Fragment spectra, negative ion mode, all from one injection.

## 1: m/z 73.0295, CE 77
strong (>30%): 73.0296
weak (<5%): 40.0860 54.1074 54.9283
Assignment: Ion formula C3H5O2-; adduct and structure open. This scan alone may not settle the call. Retention time: 260 s.

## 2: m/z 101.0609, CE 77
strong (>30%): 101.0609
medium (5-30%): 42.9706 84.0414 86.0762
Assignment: Tentative composition C5H9O2-. Retention time: 260 s.

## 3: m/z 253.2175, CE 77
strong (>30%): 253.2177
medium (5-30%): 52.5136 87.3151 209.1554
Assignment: Ion formula C16H29O2-; adduct and structure open. This scan alone may not settle the call. Retention time: 261 s.

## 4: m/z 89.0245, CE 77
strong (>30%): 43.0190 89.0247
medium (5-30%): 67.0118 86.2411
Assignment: Ion formula C3H5O3-; adduct and structure open. This scan alone may not settle the call. Retention time: 261 s.

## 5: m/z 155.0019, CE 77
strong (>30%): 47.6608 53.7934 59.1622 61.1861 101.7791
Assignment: Tentative composition C3H7O5S-. This scan alone may not settle the call. Much of the strong signal is not assigned to this ion. Retention time: 261 s.

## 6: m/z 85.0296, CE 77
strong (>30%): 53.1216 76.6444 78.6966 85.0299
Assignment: Ion formula C4H5O2-; adduct and structure open. This scan alone may not settle the call. Retention time: 261 s.

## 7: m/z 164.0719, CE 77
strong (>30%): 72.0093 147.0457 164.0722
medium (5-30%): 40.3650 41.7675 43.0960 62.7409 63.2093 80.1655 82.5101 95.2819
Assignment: C9H11NO2, seen as [M-H]-; assigned to Phenylalanine, NC(Cc1ccccc1)C(=O)O. Likely class: Carboxylic acids and derivatives. Confidence 0.97. Retention time: 262 s.
Ranked candidates for C9H11NO2 [M-H]-: 0.97 Phenylalanine, NC(Cc1ccccc1)C(=O)O | 0.03 other

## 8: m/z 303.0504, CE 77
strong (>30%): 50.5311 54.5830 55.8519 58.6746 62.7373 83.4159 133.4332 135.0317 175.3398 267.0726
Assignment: Likely Inosine, O=c1nc[nH]c2c1ncn2C1OC(CO)C(O)C1O (C10H12N4O5, [M+Cl]-). Much of the strong signal is not assigned to this ion. Retention time: 262 s.

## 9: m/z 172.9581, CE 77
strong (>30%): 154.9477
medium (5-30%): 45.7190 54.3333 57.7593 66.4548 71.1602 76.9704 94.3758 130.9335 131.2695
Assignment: Ion formula C2H5O5S2-; adduct and structure open. This scan alone may not settle the call. Confidence 0.92. Retention time: 262 s.

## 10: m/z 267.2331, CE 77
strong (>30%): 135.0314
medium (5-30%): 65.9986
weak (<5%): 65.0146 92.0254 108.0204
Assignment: Tentative composition C17H31O2-. Much of the strong signal is not assigned to this ion. The spectrum may be mixed. Retention time: 262 s.

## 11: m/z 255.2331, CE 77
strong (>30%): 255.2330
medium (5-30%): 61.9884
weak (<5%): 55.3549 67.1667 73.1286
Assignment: Ion formula C16H31O2-; adduct and structure open. This scan alone may not settle the call. Retention time: 263 s.

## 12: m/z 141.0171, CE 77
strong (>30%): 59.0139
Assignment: Tentative composition C4H6NaO4-. Another ion of the same compound would help confirm this. Confidence 0.88. Retention time: 263 s.

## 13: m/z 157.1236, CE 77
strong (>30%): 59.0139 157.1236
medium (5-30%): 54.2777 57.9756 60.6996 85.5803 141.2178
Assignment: Ion C9H17O2-, likely [M-H]- of C9H18O2; structure open. Confidence 0.75. The spectrum may be mixed. Retention time: 263 s.

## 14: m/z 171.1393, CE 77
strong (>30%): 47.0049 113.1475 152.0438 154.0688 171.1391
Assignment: Ion formula C10H19O2-; adduct and structure open. Much of the strong signal is not assigned to this ion. The spectrum may be mixed. Retention time: 263 s.

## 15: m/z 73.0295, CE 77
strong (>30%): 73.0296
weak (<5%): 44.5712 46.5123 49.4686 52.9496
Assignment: Ion formula C3H5O2-; adduct and structure open. This scan alone may not settle the call. Retention time: 264 s.

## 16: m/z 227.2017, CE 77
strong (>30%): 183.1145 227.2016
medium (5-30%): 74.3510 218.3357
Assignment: Ion formula C14H27O2-; adduct and structure open. This scan alone may not settle the call. Retention time: 264 s.

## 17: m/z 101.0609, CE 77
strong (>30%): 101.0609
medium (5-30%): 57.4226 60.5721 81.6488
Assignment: Tentative composition C5H9O2-. This scan alone may not settle the call. Retention time: 264 s.

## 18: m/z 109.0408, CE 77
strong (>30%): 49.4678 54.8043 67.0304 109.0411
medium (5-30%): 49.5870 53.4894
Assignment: Ion formula C5H5N2O-; adduct and structure open. This scan alone may not settle the call. Retention time: 264 s.

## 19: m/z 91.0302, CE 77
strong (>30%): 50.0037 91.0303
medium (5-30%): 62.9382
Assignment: Ion C5H3N2-, likely [M-H]- of C5H4N2; structure open. This scan alone may not settle the call. Confidence 0.89. Retention time: 264 s.
Ranked candidates for C5H4N2 [M-H]-: 0.39 Pyrrole-2-carbonitrile, N#Cc1ccc[nH]1 | 0.07 1H-pyrrole-3-carbonitrile, N#Cc1cc[nH]c1 | 0.04 4-isocyanobuta-1,3-dien-1-imine, [C-]#[N+]C=CC=C=N | 0.50 other

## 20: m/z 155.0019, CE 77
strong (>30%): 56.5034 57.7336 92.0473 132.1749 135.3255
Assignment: Tentative composition C3H7O5S-. This scan alone may not settle the call. Much of the strong signal is not assigned to this ion. Retention time: 265 s.

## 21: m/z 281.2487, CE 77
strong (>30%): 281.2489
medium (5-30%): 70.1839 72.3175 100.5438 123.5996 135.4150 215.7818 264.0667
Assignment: Ion formula C18H33O2-; adduct and structure open. This scan alone may not settle the call. Retention time: 265 s.

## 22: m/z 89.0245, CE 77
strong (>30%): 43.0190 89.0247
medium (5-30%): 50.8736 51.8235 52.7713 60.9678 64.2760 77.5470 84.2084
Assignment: Ion formula C3H5O3-; adduct and structure open. This scan alone may not settle the call. Retention time: 265 s.

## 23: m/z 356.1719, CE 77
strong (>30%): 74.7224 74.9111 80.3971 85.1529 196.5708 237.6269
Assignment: Tentative composition C17H26NO7-. This scan alone may not settle the call. Much of the strong signal is not assigned to this ion. Retention time: 266 s.

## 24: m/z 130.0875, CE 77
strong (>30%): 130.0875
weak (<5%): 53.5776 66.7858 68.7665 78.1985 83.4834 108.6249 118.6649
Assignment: Ion formula C6H12NO2-; adduct and structure open. This scan alone may not settle the call. Retention time: 266 s.

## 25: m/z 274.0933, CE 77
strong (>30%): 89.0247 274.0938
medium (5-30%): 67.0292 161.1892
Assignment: Ion C11H16NO7-, likely [M-H]- of C11H17NO7; structure open. Confidence 0.85. Retention time: 266 s.
Ranked candidates for C11H17NO7 [M-H]-: 0.48 CC(O)=NC1C2OCC(O2)C(O)C1OC(C)C(=O)O | 0.05 CC(=O)NC1C2COC(O2)C(O)C1OC(C)C(=O)O | 0.47 other

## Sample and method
Sample origin: Escherichia coli
MS platform: Thermo Orbitrap Exploris 240
Preparation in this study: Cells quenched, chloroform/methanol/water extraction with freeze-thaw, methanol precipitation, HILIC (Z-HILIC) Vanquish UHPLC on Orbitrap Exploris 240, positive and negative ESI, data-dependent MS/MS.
Sample: time: 4 h; material: bacterial cell pellet; dose: 4x MIC; strain: clinical isolate
Dataset: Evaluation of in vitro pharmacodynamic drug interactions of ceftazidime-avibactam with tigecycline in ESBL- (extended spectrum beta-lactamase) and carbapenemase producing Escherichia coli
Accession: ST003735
